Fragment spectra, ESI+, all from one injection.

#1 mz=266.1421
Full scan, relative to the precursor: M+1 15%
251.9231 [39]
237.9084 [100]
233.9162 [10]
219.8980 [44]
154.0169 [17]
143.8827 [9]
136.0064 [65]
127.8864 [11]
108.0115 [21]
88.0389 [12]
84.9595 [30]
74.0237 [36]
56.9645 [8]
Small ions: 88.0389 C3H6NO2+, 74.0237 C2H4NO2+. Eluted at 664 s. Collision energy 32.

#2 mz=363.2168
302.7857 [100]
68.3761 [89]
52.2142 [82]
The ion is C21H31O5+. This scan alone may not settle the call. The spectrum may be mixed. Eluted at 646 s. Collision energy 32.

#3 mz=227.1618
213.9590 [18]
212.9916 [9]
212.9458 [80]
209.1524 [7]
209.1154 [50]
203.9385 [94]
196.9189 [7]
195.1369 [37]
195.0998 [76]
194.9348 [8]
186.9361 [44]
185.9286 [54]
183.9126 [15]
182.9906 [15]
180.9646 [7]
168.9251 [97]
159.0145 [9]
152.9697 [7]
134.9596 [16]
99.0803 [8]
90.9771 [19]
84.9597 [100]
Neutral losses: CH4O to 195.1369. The spectrum may be mixed. Eluted at 649 s. Collision energy 32.

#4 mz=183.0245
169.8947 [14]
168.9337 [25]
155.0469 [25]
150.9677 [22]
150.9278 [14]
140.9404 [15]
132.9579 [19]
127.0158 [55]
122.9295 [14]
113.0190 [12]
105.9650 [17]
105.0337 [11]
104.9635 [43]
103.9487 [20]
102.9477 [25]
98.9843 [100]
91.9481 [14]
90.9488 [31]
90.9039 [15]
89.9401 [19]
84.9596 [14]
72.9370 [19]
Reads as inorganic or metal-containing ion. The spectrum may be mixed. Eluted at 637 s. Collision energy 32.

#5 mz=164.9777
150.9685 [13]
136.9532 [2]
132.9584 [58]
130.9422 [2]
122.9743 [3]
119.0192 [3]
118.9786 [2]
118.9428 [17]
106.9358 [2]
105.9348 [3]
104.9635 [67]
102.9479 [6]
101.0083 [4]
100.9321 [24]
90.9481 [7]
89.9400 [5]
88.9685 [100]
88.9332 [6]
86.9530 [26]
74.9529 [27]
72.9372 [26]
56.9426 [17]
Reads as inorganic or metal-containing ion. The spectrum may be mixed. Eluted at 661 s. Collision energy 32.

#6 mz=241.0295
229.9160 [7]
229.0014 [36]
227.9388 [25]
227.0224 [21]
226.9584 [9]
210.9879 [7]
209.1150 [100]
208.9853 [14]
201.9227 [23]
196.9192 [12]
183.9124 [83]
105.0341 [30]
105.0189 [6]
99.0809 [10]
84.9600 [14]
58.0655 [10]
No annotation. The spectrum may be mixed. Eluted at 642 s. Collision energy 32.

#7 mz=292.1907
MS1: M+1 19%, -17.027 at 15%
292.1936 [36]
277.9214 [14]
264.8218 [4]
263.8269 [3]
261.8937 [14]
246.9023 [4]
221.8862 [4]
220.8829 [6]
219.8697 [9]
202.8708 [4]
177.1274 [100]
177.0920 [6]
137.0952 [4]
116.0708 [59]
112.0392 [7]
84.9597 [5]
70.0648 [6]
Tentative composition C17H26NO3+. Eluted at 660 s. Collision energy 32.
Fragment ions: 292.1936 C17H26NO3+ (precursor) | 177.1274 C12H17O+ | 177.0920 C11H13O2+ | 116.0708 C5H10NO2+ | 112.0392 C5H6NO2+ | 70.0648 C4H8N+

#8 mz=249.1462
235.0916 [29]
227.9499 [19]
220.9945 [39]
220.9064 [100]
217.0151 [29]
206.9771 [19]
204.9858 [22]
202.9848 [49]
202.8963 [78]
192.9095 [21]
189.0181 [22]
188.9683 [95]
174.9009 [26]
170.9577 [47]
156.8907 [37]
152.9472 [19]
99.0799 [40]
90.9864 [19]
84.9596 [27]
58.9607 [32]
Reads as inorganic or metal-containing ion. The spectrum may be mixed. Eluted at 645 s. Collision energy 32.

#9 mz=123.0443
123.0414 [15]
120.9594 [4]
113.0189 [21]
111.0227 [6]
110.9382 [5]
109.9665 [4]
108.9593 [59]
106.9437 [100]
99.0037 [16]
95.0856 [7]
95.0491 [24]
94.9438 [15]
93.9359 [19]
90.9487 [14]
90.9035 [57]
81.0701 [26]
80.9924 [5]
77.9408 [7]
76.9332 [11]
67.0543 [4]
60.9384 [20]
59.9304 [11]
The ion is C7H7O2+. May be an in-source fragment. Much of the strong signal is not assigned to this ion. The spectrum may be mixed. Eluted at 640 s. Collision energy 32.

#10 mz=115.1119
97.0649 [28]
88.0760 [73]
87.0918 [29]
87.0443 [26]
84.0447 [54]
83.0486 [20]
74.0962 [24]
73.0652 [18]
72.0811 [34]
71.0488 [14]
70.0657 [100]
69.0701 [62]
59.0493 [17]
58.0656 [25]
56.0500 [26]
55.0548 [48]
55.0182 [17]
Neutral losses: C2H6O to 69.0701. Small ions: 87.0918 C4H11N2+, 74.0962 C4H12N+, 73.0652 C4H9O+, 72.0811 C4H10N+, 71.0488 C4H7O+, 70.0657 C4H8N+, 69.0701 C5H9+, 59.0493 C3H7O+, 58.0656 C3H8N+, 56.0500 C3H6N+, 55.0548 C4H7+. Possible markers: 70.0657 (proline immonium). The spectrum may be mixed. Eluted at 652 s. Collision energy 32.

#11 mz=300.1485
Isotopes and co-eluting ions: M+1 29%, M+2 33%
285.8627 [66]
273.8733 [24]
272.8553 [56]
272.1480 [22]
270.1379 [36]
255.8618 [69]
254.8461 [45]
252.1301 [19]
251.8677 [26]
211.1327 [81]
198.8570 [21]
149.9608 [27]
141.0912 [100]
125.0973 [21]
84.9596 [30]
Neutral losses: CH2O to 270.1379. Small ions: 141.0912 C8H13O2+. Eluted at 669 s. Collision energy 32.

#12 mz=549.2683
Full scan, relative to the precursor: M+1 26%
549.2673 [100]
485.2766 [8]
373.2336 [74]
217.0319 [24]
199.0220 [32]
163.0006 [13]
Ion C27H42NaO10+, likely [M+Na]+ of C27H42O10; structure open. Eluted at 660 s. Collision energy 32.
Fragment ions: 549.2673 C27H42NaO10+ (precursor) | 485.2766 C25H41O9+ | 217.0319 C6H10NaO7+ | 199.0220 C6H8NaO6+ | 163.0006 C6H4NaO4+

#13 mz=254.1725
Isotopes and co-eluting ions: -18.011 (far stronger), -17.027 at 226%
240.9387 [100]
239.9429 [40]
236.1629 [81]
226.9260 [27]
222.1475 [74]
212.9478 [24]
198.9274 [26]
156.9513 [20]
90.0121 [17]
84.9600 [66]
Neutral losses: H2O to 236.1629, CH4O to 222.1475. Eluted at 662 s. Collision energy 32.

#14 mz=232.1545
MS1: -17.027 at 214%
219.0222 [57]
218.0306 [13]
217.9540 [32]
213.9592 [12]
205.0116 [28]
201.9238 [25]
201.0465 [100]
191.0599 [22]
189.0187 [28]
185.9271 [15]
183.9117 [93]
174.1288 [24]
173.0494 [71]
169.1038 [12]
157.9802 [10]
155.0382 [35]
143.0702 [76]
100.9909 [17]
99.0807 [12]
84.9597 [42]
Small ions: 143.0702 C7H11O3+, 99.0807 C6H11O+. Eluted at 655 s. Collision energy 32.

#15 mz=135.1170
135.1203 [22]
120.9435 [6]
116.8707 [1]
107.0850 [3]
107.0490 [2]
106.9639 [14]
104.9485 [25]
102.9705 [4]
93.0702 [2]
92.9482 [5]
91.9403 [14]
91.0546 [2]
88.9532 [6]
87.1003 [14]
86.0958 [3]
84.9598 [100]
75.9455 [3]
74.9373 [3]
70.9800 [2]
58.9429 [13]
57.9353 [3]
Tentative composition C10H15+. May be an in-source fragment. Much of the strong signal is not assigned to this ion. The spectrum may be mixed. Eluted at 640 s. Collision energy 32.

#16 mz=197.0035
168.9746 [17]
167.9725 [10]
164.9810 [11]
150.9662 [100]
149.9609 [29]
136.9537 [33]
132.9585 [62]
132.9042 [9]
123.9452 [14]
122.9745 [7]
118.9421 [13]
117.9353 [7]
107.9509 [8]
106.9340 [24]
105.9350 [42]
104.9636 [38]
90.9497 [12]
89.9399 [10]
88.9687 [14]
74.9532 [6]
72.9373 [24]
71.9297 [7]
Reads as inorganic or metal-containing ion. The spectrum may be mixed. Eluted at 637 s. Collision energy 32.

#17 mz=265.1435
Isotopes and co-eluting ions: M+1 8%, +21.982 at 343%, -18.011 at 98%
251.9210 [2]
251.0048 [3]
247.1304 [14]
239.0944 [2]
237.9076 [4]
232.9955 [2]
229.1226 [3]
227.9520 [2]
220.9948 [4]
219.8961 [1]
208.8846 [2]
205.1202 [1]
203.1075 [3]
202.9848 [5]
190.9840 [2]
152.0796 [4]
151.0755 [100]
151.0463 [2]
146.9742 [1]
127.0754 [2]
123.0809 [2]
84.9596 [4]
[M+H]+ of C15H20O4; best candidate, uncertain: Gamma-CEHC, Cc1c(O)cc2c(c1C)OC(C)(CCC(=O)O)CC2. Eluted at 659 s. Collision energy 32.
Structure candidates for C15H20O4 [M+H]+, most likely first: Gamma-CEHC, Cc1c(O)cc2c(c1C)OC(C)(CCC(=O)O)CC2 0.50 | Cc1cc(O)c(C)c2c1OC(C)(CCC(=O)O)CC2 0.19 | Cc1cc2c(c(C)c1O)CC(CC(=O)O)C(C)(C)O2 0.14 | Cc1cc2c(c(C)c1O)CCC(C)(CCC(=O)O)O2 0.05 | other 0.12
Fragment ions: 151.0755 C9H11O2+

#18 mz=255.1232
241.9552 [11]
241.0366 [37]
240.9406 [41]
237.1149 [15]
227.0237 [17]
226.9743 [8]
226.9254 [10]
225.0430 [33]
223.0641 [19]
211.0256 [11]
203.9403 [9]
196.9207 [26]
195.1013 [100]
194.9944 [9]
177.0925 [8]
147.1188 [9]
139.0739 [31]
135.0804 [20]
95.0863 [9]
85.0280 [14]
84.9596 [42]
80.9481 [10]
Tentative composition C13H19O5+. The call may need more than this one scan. The spectrum may be mixed. Eluted at 656 s. Collision energy 32.

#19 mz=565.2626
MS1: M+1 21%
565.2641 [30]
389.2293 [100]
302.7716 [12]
Ion C27H42NaO11+, likely [M+Na]+ of C27H42O11; structure open. Likely class: Steroids and steroid derivatives. This scan alone may not settle the call. Eluted at 648 s. Collision energy 32.
Structure candidates for C27H42O11 [M+Na]+, most likely first: Cortolone-3-glucuronide, CC12CC(OC3OC(C(=O)O)C(O)C(O)C3O)CCC1CCC1C2C(=O)CC2(C)C1CCC2(O)C(O)CO 0.40 | CC12CCC(O)CC1CCC1C2C(O)CC2(C)C1CCC2(O)C(=O)COC1OC(C(=O)O)C(O)C(O)C1O 0.14 | CC12CCC(OC3OC(C(=O)O)C(O)C(O)C3O)CC1CCC1C2C(O)CC2(C)C1CCC2(O)C(=O)CO 0.11 | CC(=O)C1CCC2C3CCC4CC(O)(OC5OC(C(=O)O)C(O)C(O)C5O)C(O)(O)CC4(C)C3CCC12C 0.03 | other 0.32
Fragment ions: 565.2641 C27H42NaO11+ (precursor) | 389.2293 C21H34NaO5+

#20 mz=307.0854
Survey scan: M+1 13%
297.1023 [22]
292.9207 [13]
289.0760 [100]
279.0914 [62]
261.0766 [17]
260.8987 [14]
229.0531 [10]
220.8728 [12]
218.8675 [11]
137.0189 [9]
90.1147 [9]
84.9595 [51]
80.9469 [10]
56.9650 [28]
Neutral losses: H2O to 289.0760, CO to 279.0914. Eluted at 651 s. Collision energy 32.

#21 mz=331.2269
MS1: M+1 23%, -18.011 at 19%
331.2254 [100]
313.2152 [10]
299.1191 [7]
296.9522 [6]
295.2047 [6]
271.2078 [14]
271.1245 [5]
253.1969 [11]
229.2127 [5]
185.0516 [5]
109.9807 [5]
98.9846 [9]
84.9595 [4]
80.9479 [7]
Tentative composition C21H31O3+. This scan alone may not settle the call. Eluted at 668 s. Collision energy 32.

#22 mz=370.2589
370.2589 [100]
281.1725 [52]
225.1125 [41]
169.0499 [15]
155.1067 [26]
Tentative composition C20H36NO5+. This scan alone may not settle the call. The spectrum may be mixed. Eluted at 645 s. Collision energy 32.
Fragment ions: 370.2589 C20H36NO5+ (precursor) | 225.1125 C12H17O4+ | 169.0499 C8H9O4+ | 155.1067 C9H15O2+

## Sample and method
Sample origin: Homo sapiens
MS platform: Thermo Q Exactive HF-X Orbitrap
Study design: Pilot study testing the feasibility of untargeted metabolomics on human seminal plasma from a cohort on environmental effects on sperm and development. Samples are grouped by semen quality and live birth outcome, alongside NIST plasma reference material and pooled QC samples.
Run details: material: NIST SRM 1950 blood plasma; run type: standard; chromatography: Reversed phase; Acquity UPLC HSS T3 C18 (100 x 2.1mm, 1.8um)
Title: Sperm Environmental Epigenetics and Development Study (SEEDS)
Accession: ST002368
